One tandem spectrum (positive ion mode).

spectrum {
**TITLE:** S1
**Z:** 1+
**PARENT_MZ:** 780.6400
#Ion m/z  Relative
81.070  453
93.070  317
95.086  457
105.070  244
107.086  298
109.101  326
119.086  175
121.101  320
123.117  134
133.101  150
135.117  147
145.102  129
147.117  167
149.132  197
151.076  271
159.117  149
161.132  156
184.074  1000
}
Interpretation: Fragments with one fitting formula: 161.132 C12H17+, 159.117 C12H15+, 149.132 C11H17+, 147.117 C11H15+, 145.102 C11H13+, 135.117 C10H15+, 133.101 C10H13+, 123.117 C9H15+, 121.101 C9H13+, 119.086 C9H11+, 109.101 C8H13+, 107.086 C8H11+, 105.070 C8H9+, 95.086 C7H11+, 93.070 C7H9+, 81.070 C6H9+. It comes off at 6.6 min.

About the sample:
Sample origin: Cucumis melo (melon)
Acquired on: Q Exactive
Time: 5 days
Treatment: Bacillus subtilis triple mutant alone
Material: leaves
Data set: bacterized leaves
